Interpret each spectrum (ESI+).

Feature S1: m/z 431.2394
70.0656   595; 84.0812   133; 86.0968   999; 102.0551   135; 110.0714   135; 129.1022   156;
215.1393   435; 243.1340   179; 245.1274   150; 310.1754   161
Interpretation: Small ions: 129.1022 C6H13N2O+, 110.0714 C5H8N3+, 102.0551 C4H8NO2+, 86.0968 C5H12N+, 84.0812 C5H10N+, 70.0656 C4H8N+. Tentative formulas, best first: C19H32N6NaO4+ 0.15. RT 10.0 min.

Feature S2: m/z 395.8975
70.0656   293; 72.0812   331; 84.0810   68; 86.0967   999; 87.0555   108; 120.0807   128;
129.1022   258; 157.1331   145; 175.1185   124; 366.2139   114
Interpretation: Small ions: 120.0807 C8H10N+, 87.0555 C3H7N2O+, 86.0967 C5H12N+, 84.0810 C5H10N+, 72.0812 C4H10N+, 70.0656 C4H8N+. RT 10.1 min.

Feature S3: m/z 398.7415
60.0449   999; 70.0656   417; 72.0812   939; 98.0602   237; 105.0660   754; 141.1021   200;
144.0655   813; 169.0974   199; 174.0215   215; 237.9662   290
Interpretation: Small ions: 169.0974 C8H13N2O2+, 144.0655 C6H10NO3+, 105.0660 C3H9N2O2+, 98.0602 C5H8NO+, 72.0812 C4H10N+, 70.0656 C4H8N+, 60.0449 C2H6NO+. RT 10.1 min.

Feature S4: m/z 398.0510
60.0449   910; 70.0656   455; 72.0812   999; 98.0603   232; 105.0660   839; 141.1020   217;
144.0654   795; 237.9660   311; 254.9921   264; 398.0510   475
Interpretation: Small ions: 144.0654 C6H10NO3+, 105.0660 C3H9N2O2+, 98.0603 C5H8NO+, 72.0812 C4H10N+, 70.0656 C4H8N+, 60.0449 C2H6NO+. Tentative formulas, best first: C11H18N3O9P2+ 0.41. RT 10.1 min.

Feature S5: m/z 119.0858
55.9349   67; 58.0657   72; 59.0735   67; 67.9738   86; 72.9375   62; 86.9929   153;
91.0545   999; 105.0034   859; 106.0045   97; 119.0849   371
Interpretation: Losses from the precursor: C2H4 to 91.0545. Small ions: 91.0545 C7H7+. RT 10.1 min.

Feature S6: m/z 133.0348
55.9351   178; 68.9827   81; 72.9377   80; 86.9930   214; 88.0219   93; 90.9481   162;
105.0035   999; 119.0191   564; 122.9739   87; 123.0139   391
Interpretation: Reads as magnesium adduct ion (MgC3H9O4+). RT 10.1 min.

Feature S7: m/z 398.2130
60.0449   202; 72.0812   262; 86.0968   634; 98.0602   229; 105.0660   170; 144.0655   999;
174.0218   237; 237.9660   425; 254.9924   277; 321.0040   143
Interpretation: Small ions: 144.0655 C6H10NO3+, 105.0660 C3H9N2O2+, 98.0602 C5H8NO+, 86.0968 C5H12N+, 72.0812 C4H10N+, 60.0449 C2H6NO+. RT 10.1 min.

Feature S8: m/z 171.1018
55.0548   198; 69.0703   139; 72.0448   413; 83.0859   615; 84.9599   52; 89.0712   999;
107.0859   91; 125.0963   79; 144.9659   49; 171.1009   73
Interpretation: Composition C9H15O3+; not identified further. RT 10.1 min.

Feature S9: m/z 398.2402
70.0656   138 = C4H8N+; 72.0812   201 = C4H10N+; 86.0968   721 = C5H12N+; 98.0603   239 = C5H8NO+; 142.1228   127 = C8H16NO+; 144.0655   999 = C6H10NO3+;
174.0220   251; 187.1438   156 = C9H19N2O2+; 237.9657   405; 254.9923   249
Interpretation: Ion formula probably C18H32N5O5+. This spectrum alone may not be enough to confirm it. RT 10.2 min.

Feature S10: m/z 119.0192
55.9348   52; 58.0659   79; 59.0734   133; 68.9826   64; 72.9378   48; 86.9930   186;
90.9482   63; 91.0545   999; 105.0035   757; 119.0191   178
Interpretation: Reads as magnesium adduct ion (MgC2H7O4+). RT 10.2 min.

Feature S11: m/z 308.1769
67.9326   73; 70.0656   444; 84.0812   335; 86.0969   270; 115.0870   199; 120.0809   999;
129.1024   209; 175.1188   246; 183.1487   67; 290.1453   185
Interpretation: Small ions: 129.1024 C6H13N2O+, 120.0809 C8H10N+, 115.0870 C5H11N2O+, 86.0969 C5H12N+, 84.0812 C5H10N+, 70.0656 C4H8N+. Tentative formulas, best first: C17H27NO2P+ 0.09; C19H22N3O+ 0.08. RT 10.2 min.

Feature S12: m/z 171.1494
55.0549   54 = C4H7+; 69.0704   90 = C5H9+; 72.0449   270 = C3H6NO+ loss of C6H13N; 83.0859   169 = C6H11+ loss of C3H8N2O; 84.9600   38; 89.0713   578 = C3H9N2O+ loss of C6H10;
111.0806   30 = C7H11O+ loss of C2H8N2; 126.9555   22; 144.9659   31; 171.1492   999 = C9H19N2O+ (precursor)
Interpretation: [M+H]+ of C9H18N2O; best candidate, uncertain: 3-Cyclohexyl-1,1-dimethylurea, CN(C)C(=O)NC1CCCCC1. RT 10.2 min.
Ranked candidates for C9H18N2O [M+H]+: 3-Cyclohexyl-1,1-dimethylurea, CN(C)C(=O)NC1CCCCC1 0.62; not listed 0.38

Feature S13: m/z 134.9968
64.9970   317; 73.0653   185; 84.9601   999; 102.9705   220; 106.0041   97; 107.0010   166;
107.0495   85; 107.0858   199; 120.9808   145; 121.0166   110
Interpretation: Likely metal adduct ion. RT 10.4 min.

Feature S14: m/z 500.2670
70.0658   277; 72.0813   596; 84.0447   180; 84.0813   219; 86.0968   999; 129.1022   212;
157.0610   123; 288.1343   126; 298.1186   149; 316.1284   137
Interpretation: Small ions: 157.0610 C6H9N2O3+, 129.1022 C6H13N2O+, 86.0968 C5H12N+, 84.0813 C5H10N+, 84.0447 C4H6NO+, 72.0813 C4H10N+, 70.0658 C4H8N+. RT 10.4 min.

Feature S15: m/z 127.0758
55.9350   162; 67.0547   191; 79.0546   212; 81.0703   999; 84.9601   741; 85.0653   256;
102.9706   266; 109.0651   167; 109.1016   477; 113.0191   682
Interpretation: Ion C7H11O2+, likely [M+H]+ of C7H10O2; structure open. RT 10.4 min.

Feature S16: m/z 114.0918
51.8950   56; 55.0547   205 = C4H7+ loss of C2H5NO; 58.9142   52; 59.0497   77 = C3H7O+ loss of C3H5N; 69.0703   201 = C5H9+ loss of CH3NO; 72.9374   76;
114.0917   999 = C6H12NO+ (precursor)
Interpretation: Ion formula probably C6H12NO+. RT 10.4 min.

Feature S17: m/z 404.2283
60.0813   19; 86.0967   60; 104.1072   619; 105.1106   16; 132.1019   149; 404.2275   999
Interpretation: Tentative formulas, best first: C19H34NO8+ 0.86; C20H38NO3S2+ 0.09. Under C19H34NO8+: main product ions: 132.1019 C6H14NO2+, 104.1072 C5H14NO+, 86.0967 C5H12N+. RT 10.4 min.

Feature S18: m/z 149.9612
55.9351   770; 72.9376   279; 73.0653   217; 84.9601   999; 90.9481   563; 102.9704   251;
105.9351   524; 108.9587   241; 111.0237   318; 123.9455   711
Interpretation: Likely inorganic or metal-containing ion. RT 10.4 min.

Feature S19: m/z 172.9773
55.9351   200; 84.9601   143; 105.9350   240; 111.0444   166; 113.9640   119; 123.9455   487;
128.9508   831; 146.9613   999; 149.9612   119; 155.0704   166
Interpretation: Likely inorganic or metal-containing ion. RT 10.5 min.

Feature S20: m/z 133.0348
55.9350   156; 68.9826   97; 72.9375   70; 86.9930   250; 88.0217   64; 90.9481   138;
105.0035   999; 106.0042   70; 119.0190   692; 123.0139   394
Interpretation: Reads as magnesium adduct ion (MgC3H9O4+). RT 10.5 min.

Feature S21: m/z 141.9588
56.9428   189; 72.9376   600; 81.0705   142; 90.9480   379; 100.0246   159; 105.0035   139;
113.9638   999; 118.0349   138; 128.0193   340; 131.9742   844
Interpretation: Reads as iron adduct ion (FeC3H4NO2+). RT 10.5 min.

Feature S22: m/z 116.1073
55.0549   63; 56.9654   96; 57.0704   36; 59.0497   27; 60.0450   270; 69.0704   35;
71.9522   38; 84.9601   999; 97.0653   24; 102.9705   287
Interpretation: Ion formula probably C6H14NO+. Some main peaks are unassigned, so the spectrum may be mixed. RT 10.5 min.

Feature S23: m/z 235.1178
89.0601   83 = C4H9O2+; 101.0601   232 = C5H9O2+; 111.0444   288 = C6H7O2+; 129.0548   250 = C6H9O3+; 147.0650   89 = C6H11O4+ loss of C4H8O2; 155.0703   314 = C8H11O3+ loss of C2H8O3;
173.0808   999 = C8H13O4+ loss of C2H6O2; 174.0854   59; 199.0967   66 = C10H15O4+ loss of 2 H2O; 217.1069   543 = C10H17O5+ loss of H2O
Interpretation: [M+H]+ of C10H18O6; best candidate, uncertain: 6-[2-(2-hydroxyethoxy)ethoxy]-6-oxohexanoic acid, O=C(O)CCCCC(=O)OCCOCCO. RT 10.5 min.
Ranked candidates for C10H18O6 [M+H]+: 6-[2-(2-hydroxyethoxy)ethoxy]-6-oxohexanoic acid, O=C(O)CCCCC(=O)OCCOCCO 0.53; bis(2-hydroxyethyl) hexanedioate, O=C(CCCCC(=O)OCCO)OCCO 0.18; not listed 0.29

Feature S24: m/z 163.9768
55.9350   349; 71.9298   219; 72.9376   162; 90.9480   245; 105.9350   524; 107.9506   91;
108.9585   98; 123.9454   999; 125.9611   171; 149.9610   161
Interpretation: Likely inorganic or metal-containing ion. RT 10.6 min.

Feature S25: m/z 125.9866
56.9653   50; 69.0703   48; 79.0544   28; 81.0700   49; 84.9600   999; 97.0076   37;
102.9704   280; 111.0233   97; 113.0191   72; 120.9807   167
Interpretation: Reads as calcium adduct ion (CaC3H4NO2+). RT 10.6 min.

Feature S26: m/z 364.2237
70.0656   89 = C4H8N+; 72.0812   479 = C4H10N+; 86.0968   178 = C5H12N+; 110.0716   43 = C5H8N3+; 120.0808   999 = C8H10N+; 219.1491   936 = C13H19N2O+;
219.1707   41 = C10H23N2O3+; 220.1530   78; 247.1441   421 = C14H19N2O2+; 265.1544   313 = C14H21N2O3+ loss of C5H9NO
Interpretation: [M+H]+ of C19H29N3O4; a weak lead is Val-Phe-Val, CC(C)C(N)C(=O)NC(Cc1ccccc1)C(=O)NC(C(=O)O)C(C)C or something close to it. RT 10.6 min.
Ranked candidates for C19H29N3O4 [M+H]+: Phe-Val-Val, CC(C)C(NC(=O)C(NC(=O)C(N)Cc1ccccc1)C(C)C)C(=O)O 0.30; Val-Phe-Val, CC(C)C(N)C(=O)NC(Cc1ccccc1)C(=O)NC(C(=O)O)C(C)C 0.05; not listed 0.65

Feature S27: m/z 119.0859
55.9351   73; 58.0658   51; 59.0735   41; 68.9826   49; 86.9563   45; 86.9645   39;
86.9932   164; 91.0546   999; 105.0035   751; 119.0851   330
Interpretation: Losses from the precursor: C2H4 to 91.0546. Small ions: 91.0546 C7H7+. RT 10.6 min.

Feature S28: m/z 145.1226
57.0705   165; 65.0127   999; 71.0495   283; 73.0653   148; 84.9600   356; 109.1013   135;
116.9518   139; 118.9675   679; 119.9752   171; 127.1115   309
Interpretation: Ion C8H17O2+, likely [M+H]+ of C8H16O2; structure open. Some main peaks are unassigned, so the spectrum may be mixed. RT 10.7 min.

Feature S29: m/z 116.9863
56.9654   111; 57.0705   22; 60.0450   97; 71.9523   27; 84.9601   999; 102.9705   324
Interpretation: Likely inorganic or metal-containing ion. RT 10.7 min.

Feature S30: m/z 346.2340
74.0606   42 = C3H8NO+; 84.0812   32; 86.0968   179 = C5H12N+; 101.0712   40 = C4H9N2O+; 129.1019   35; 187.1442   999 = C9H19N2O2+;
188.1474   44; 215.1390   407 = C10H19N2O3+; 216.1429   32; 245.1863   37
Interpretation: [M+H]+ of C16H31N3O5; a weak lead is Thr-Leu-Ile, CCC(C)C(NC(=O)C(CC(C)C)NC(=O)C(N)C(C)O)C(=O)O or something close to it. RT 10.7 min.
Ranked candidates for C16H31N3O5 [M+H]+: Thr-Ile-Ile, CCC(C)C(NC(=O)C(NC(=O)C(N)C(C)O)C(C)CC)C(=O)O 0.13; Thr-Ile-Leu, CCC(C)C(NC(=O)C(N)C(C)O)C(=O)NC(CC(C)C)C(=O)O 0.07; Thr-Leu-Ile, CCC(C)C(NC(=O)C(CC(C)C)NC(=O)C(N)C(C)O)C(=O)O 0.05; not listed 0.75

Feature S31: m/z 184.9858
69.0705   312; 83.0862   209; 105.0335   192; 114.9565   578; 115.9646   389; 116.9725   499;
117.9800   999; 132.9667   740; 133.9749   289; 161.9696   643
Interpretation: Likely inorganic or metal-containing ion. This scan alone may not settle the call. RT 10.7 min.

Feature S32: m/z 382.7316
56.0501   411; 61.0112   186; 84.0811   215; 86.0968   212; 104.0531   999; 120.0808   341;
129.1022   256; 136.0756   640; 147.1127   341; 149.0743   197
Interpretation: Small ions: 147.1127 C6H15N2O2+, 129.1022 C6H13N2O+, 120.0808 C8H10N+, 86.0968 C5H12N+, 84.0811 C5H10N+, 56.0501 C3H6N+. RT 10.7 min.

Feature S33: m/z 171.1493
55.0548   69 = C4H7+; 69.0704   87 = C5H9+; 72.0448   259 = C3H6NO+ loss of C6H13N; 83.0859   179 = C6H11+ loss of C3H8N2O; 84.9600   26; 89.0713   581 = C3H9N2O+ loss of C6H10;
97.1013   26 = C7H13+ loss of C2H6N2O; 125.0962   32 = C8H13O+ loss of CH6N2; 144.9663   32; 171.1492   999 = C9H19N2O+ (precursor)
Interpretation: [M+H]+ of C9H18N2O; best candidate, uncertain: 3-Cyclohexyl-1,1-dimethylurea, CN(C)C(=O)NC1CCCCC1. RT 10.7 min.
Ranked candidates for C9H18N2O [M+H]+: 3-Cyclohexyl-1,1-dimethylurea, CN(C)C(=O)NC1CCCCC1 0.61; not listed 0.39

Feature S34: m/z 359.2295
64.9507   133; 86.0967   425 = C5H12N+; 132.1014   49 = C6H14NO2+; 155.1176   87 = C8H15N2O+; 183.1126   177 = C9H15N2O2+; 200.1393   999 = C9H18N3O2+;
201.1429   67; 228.1342   308 = C10H18N3O3+; 245.1864   49 = C12H25N2O3+; 325.1759   55
Interpretation: [M+H]+ of C16H30N4O5; a weak lead is Asn-Leu-Ile, CCC(C)C(NC(=O)C(CC(C)C)NC(=O)C(N)CC(N)=O)C(=O)O or something close to it. RT 10.7 min.

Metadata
Sample origin: Pavona decussata
Acquired on: ThermoTM Q-ExactiveTM mass spectrometer
Study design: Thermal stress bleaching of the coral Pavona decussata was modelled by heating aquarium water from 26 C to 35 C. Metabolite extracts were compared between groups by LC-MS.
Preparation in this study: Coral metabolite extracts analysed by UPLC coupled to quadrupole-Orbitrap mass spectrometry (Q Exactive).
Material: coral
Title: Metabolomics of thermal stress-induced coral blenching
